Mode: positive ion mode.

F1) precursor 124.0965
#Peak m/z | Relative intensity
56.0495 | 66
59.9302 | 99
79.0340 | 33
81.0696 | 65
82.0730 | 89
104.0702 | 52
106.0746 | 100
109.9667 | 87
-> Best ion formula, uncertain: C4H14NO3+. This scan alone may not settle the call. It comes off at 15.4 min.

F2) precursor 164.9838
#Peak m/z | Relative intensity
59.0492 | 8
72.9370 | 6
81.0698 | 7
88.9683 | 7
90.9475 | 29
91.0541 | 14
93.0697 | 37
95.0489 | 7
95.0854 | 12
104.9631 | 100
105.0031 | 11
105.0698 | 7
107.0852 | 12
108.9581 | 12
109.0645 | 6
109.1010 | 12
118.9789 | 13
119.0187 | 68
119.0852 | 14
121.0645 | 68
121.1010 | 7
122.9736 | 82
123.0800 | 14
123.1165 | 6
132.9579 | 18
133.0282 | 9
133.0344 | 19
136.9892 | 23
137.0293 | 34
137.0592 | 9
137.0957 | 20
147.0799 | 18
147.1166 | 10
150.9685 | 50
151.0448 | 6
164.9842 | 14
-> Likely iron adduct ion: FeC3H9O4+. This scan alone may not settle the call. It comes off at 15.4 min.

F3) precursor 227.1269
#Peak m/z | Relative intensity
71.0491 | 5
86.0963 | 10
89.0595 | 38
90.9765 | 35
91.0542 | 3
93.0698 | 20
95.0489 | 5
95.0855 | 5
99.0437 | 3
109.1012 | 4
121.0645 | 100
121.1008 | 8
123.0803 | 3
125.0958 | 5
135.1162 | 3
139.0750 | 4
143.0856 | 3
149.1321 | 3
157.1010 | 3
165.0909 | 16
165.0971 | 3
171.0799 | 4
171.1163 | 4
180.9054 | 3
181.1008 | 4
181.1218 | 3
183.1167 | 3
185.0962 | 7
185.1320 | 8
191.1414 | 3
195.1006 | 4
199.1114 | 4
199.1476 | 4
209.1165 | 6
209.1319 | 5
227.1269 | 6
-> Fragments with one fitting formula: 121.1008 C9H13+, 121.0645 C8H9O+, 93.0698 C7H9+, 89.0595 C4H9O2+, 86.0963 C5H12N+. It comes off at 15.5 min.

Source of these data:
MS platform: Q Exactive HF
Preparation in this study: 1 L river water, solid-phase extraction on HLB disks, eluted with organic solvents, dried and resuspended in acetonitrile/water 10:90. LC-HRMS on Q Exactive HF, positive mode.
Setting: river, Luxembourg monitoring
Extract: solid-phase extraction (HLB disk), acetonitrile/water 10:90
Material: river surface water
Method: LC-HRMS Q Exactive HF, positive mode
Dataset: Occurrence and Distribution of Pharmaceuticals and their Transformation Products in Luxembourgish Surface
